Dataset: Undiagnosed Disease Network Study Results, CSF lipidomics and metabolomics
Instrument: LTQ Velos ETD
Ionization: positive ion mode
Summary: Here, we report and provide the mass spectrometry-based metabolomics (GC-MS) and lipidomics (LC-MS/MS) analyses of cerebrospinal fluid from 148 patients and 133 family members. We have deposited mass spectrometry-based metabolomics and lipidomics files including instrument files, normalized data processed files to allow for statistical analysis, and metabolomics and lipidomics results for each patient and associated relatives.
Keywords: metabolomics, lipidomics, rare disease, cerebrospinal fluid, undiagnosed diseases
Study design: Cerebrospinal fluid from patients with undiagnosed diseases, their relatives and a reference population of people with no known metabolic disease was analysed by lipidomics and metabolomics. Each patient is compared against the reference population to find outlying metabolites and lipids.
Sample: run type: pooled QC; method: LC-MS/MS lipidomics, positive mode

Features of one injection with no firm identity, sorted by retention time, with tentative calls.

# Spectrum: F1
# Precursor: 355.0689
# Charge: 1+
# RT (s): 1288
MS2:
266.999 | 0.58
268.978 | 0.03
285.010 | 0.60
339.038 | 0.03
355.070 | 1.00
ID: Reads as siloxane background ion. Confidence 0.95.

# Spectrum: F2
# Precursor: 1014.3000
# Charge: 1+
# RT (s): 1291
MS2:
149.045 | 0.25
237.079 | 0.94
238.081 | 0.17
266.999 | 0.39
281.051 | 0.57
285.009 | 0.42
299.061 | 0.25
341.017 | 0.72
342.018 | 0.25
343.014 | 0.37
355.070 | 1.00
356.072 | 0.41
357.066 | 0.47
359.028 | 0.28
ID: By mass alone: 149.045 C5H9O5+.

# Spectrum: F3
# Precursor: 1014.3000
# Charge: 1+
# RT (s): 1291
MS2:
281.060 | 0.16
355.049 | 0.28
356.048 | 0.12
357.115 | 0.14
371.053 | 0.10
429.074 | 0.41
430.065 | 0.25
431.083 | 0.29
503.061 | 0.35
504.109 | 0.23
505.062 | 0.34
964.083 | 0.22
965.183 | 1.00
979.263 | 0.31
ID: Reads as siloxane background ion. This scan alone may not settle the call. Confidence 0.93.

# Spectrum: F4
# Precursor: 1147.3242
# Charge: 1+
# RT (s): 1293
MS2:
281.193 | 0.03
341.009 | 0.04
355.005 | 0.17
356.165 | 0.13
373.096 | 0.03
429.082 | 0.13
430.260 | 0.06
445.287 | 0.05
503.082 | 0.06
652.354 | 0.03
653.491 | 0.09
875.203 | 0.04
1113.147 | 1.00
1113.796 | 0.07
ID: Ion formula probably C54H60NaO26+. Some main peaks are unassigned, so the spectrum may be mixed.

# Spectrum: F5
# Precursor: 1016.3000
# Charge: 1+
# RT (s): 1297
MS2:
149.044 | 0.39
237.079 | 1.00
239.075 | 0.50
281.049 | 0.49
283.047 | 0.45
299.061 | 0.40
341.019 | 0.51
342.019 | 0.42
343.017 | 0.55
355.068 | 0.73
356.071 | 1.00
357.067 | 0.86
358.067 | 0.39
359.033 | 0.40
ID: By mass alone: 149.044 C5H9O5+.

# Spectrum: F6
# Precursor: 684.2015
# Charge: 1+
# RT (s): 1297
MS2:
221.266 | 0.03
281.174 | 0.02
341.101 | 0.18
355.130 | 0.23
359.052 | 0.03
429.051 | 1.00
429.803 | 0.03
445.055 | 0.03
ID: Reads as siloxane background ion. This scan alone may not settle the call. Confidence 0.93.

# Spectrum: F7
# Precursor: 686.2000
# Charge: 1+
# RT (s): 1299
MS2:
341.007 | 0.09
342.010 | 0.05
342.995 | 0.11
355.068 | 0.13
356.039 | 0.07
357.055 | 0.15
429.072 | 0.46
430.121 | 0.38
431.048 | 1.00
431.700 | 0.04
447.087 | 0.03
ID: Reads as siloxane background ion. This scan alone may not settle the call. Confidence 0.93.

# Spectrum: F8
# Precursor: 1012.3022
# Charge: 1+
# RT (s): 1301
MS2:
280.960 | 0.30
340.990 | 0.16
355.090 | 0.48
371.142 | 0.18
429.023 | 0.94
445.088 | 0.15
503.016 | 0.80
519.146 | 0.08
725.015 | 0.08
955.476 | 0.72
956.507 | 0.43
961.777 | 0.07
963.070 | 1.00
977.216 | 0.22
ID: Reads as siloxane background ion. This scan alone may not settle the call. Confidence 0.93.

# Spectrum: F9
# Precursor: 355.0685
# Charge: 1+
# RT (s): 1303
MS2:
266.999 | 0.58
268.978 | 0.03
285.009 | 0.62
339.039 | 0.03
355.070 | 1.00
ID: Reads as siloxane background ion. Confidence 0.95.

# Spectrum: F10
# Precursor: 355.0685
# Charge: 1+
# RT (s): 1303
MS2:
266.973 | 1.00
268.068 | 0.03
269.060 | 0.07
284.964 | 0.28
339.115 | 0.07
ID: Reads as siloxane background ion. This scan alone may not settle the call. Confidence 0.93.

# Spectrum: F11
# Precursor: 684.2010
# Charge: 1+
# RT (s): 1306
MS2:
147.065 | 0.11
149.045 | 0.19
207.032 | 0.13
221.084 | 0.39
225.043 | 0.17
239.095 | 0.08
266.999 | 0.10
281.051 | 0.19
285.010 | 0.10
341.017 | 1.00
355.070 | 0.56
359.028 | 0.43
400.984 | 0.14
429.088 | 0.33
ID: By mass alone: 149.045 C5H9O5+, 147.065 C6H11O4+.

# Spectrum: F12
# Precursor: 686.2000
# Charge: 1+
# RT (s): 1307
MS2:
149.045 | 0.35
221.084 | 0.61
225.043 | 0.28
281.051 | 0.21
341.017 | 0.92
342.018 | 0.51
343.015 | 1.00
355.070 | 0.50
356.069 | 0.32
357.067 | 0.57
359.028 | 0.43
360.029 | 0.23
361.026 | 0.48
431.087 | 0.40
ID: By mass alone: 149.045 C5H9O5+.

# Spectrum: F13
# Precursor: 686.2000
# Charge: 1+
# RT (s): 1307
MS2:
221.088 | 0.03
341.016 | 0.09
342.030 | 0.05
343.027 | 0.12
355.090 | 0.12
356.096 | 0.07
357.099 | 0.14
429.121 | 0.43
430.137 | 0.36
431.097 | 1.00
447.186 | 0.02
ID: Reads as siloxane background ion. This scan alone may not settle the call. Confidence 0.93.

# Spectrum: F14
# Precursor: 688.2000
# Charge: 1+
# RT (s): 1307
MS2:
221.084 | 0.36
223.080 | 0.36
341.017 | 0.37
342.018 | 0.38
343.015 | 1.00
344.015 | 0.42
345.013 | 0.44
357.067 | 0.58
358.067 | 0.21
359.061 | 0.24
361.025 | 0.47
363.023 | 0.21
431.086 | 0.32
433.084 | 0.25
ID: Unassigned.

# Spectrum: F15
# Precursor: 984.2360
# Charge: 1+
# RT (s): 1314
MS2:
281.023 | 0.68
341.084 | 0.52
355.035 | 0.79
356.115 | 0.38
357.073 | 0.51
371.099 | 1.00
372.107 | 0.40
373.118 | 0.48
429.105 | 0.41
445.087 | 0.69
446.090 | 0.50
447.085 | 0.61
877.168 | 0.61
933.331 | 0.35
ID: Reads as siloxane background ion. This scan alone may not settle the call. Confidence 0.93.

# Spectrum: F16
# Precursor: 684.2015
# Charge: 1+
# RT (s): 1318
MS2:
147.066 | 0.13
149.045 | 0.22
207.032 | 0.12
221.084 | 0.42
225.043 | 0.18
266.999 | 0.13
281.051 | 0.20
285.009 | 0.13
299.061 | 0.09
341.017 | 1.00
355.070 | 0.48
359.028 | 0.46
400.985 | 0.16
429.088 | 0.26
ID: By mass alone: 149.045 C5H9O5+, 147.066 C6H11O4+.

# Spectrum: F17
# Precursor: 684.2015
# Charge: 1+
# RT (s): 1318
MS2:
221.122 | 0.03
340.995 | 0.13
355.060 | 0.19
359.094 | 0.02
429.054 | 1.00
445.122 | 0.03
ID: Reads as siloxane background ion. This scan alone may not settle the call. Confidence 0.93.

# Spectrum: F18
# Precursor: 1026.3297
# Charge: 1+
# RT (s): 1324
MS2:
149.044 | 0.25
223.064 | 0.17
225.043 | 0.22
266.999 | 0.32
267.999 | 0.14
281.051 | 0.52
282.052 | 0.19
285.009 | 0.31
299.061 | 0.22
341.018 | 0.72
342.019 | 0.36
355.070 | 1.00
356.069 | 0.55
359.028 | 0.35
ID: By mass alone: 149.044 C5H9O5+.

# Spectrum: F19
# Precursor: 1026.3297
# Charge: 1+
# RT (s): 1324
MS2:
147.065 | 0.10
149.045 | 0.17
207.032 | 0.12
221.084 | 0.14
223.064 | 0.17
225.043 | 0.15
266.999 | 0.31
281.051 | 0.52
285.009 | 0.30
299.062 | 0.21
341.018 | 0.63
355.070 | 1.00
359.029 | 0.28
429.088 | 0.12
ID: By mass alone: 149.045 C5H9O5+, 147.065 C6H11O4+.

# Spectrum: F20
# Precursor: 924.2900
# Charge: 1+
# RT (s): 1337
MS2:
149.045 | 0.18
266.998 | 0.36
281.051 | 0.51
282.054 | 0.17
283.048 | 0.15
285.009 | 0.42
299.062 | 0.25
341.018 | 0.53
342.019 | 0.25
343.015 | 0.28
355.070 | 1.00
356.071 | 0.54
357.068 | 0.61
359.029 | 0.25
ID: By mass alone: 149.045 C5H9O5+.

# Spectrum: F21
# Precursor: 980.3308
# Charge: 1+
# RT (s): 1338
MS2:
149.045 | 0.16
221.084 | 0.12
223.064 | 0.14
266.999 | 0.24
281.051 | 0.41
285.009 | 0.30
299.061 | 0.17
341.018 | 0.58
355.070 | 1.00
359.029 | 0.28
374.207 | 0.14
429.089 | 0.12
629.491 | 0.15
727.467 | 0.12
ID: By mass alone: 149.045 C5H9O5+.

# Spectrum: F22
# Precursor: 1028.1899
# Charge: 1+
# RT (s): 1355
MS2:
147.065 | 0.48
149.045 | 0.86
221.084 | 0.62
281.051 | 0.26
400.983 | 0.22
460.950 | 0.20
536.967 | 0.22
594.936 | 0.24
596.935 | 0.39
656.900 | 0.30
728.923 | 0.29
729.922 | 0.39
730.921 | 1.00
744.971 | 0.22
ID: By mass alone: 149.045 C5H9O5+, 147.065 C6H11O4+.

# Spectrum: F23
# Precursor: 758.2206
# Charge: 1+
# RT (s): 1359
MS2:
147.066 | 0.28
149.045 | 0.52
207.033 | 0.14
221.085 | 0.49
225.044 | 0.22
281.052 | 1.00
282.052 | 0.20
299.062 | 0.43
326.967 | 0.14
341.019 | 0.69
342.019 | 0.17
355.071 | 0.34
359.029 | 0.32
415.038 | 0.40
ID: By mass alone: 149.045 C6H5N4O+, 147.066 C7H7N4+.

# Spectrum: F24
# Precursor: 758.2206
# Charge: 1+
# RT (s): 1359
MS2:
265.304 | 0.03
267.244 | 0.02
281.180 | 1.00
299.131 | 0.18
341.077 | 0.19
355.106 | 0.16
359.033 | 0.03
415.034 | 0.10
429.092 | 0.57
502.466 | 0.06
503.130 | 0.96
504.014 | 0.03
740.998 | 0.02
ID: Reads as siloxane background ion. This scan alone may not settle the call. Confidence 0.93.

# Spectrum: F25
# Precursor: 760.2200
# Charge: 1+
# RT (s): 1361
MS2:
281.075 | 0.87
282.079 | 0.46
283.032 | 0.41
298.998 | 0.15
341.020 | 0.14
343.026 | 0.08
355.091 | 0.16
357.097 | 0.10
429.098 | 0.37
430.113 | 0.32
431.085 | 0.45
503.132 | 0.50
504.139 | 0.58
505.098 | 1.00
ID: Reads as siloxane background ion. This scan alone may not settle the call. Confidence 0.93.

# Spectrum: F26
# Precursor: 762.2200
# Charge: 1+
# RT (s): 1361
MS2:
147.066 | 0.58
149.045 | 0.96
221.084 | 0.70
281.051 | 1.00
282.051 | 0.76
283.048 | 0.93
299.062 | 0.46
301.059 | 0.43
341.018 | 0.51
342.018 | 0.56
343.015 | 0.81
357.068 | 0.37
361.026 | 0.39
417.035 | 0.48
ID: By mass alone: 149.045 C5H9O5+, 147.066 C6H11O4+.

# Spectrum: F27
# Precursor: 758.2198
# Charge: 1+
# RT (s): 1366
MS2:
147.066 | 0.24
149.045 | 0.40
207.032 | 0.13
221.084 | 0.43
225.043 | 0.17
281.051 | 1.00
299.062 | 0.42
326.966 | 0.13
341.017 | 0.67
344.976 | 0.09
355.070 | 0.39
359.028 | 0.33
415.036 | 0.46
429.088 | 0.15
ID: By mass alone: 149.045 C5H9O5+, 147.066 C6H11O4+.

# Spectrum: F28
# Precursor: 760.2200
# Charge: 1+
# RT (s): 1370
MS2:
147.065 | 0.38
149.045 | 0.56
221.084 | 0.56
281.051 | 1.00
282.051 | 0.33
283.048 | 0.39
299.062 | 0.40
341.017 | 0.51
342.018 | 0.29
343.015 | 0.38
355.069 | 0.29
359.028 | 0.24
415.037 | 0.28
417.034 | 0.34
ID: By mass alone: 149.045 C5H9O5+, 147.065 C6H11O4+.

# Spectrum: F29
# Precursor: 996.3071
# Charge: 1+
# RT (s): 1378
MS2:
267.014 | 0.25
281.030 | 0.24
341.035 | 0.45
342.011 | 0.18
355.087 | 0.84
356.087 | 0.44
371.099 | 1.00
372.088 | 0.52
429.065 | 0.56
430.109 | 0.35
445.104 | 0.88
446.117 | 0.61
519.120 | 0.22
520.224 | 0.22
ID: Reads as siloxane background ion. This scan alone may not settle the call. Confidence 0.93.
